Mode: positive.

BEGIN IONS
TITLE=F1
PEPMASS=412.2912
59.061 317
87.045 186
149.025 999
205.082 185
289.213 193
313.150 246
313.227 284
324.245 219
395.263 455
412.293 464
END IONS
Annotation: Losses from the precursor: NH3 to 395.263. Fragments with one fitting formula: 59.061 C2H7N2+. No formula scored well. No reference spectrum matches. Retention time: 177 s.

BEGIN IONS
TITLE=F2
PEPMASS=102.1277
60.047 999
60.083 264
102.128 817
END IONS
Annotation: Ion formula probably C6H16N+. Much of the strong signal is not assigned to this ion. Retention time: 180 s.

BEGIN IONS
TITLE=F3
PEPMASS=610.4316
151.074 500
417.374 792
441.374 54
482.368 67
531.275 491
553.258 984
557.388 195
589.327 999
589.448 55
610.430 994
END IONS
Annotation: Ion C34H60NO8+, likely [M+NH4]+ of C34H56O8; structure open. Retention time: 182 s.

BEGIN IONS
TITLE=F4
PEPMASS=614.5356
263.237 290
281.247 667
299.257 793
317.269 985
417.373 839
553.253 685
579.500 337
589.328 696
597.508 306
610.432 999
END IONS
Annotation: Ion formula probably C36H72NO6+. This scan alone may not settle the call. Retention time: 182 s.

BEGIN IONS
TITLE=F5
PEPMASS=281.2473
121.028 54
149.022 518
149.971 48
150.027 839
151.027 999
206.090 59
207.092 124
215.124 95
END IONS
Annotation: Ion formula probably C18H33O2+. Another ion of the same compound would help confirm this. Much of the strong signal is not assigned to this ion. Retention time: 182 s.

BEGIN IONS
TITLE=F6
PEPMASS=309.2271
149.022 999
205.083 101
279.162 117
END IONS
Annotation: Ion formula probably C15H33O6+. The call may need more than this one scan. Retention time: 183 s.

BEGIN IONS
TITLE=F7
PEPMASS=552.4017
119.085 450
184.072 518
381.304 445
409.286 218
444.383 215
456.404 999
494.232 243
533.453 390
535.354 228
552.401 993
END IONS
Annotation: Tentatively the lipid PC O-20:0 (C28H58NO7P, [M+H]+). Retention time: 184 s.

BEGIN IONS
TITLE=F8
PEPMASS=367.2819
88.112 38
89.116 13
253.254 62
271.261 14 C17H35O2+ loss of C3H5NaO2
327.290 290 C20H39O3+ loss of HNaO
345.300 138
362.328 17
367.283 999 C20H40NaO4+ (precursor)
END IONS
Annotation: Ion formula probably C20H40NaO4+. Estimated probability 0.60. Retention time: 186 s.

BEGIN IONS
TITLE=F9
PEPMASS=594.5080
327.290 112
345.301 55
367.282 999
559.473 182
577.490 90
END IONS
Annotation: Tentative formulas, best first: C36H68NO5+ (score 0.53, explains 73%). If right, neutral C36H64O5, [M+NH4]+. Assuming C36H68NO5+: fragment formulas: 559.473 C36H63O4+, 367.282 C22H39O4+, 345.301 C20H41O4+, 327.290 C20H39O3+. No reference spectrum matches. Retention time: 186 s.

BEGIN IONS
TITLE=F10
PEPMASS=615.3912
281.247 136 C18H33O2+
299.259 139 C18H35O3+
300.261 140
317.269 179 C18H37O4+
318.273 162
367.282 999
559.475 332
577.482 182
580.504 259
598.515 198
END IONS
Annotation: Ion formula probably C34H56NaO8+. Another ion of the same compound would help confirm this. Estimated probability 0.70. Retention time: 186 s.

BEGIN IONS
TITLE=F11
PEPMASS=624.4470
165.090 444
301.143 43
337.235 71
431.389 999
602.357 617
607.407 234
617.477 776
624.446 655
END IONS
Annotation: The ion is C35H62NO8+. This scan alone may not settle the call. Retention time: 192 s.

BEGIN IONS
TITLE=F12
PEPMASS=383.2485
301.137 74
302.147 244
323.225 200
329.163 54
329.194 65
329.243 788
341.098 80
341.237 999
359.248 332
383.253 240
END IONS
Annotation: Losses from the precursor: C2H2O to 341.237, C2H4O2 to 323.225. No formula scored well. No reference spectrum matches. Retention time: 193 s.

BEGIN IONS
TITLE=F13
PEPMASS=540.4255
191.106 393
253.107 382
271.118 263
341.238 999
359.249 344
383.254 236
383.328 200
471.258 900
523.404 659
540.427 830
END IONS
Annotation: Ion formula probably C31H58NO6+. Another ion of the same compound would help confirm this. Much of the strong signal is not assigned to this ion. Retention time: 194 s.

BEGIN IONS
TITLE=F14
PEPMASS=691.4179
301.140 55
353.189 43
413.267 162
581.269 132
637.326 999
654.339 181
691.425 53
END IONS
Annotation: Ion formula probably C40H60NaO8+. Much of the strong signal is not assigned to this ion. Retention time: 200 s.

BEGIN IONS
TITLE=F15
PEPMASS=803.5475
391.285 355 C24H39O4+
413.268 999
659.292 595
695.380 301
798.574 88
803.545 348 C48H76NaO8+ (precursor)
END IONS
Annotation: Ion formula probably C48H76NaO8+. Class: Benzene and substituted derivatives. Estimated probability 0.87. Retention time: 203 s.

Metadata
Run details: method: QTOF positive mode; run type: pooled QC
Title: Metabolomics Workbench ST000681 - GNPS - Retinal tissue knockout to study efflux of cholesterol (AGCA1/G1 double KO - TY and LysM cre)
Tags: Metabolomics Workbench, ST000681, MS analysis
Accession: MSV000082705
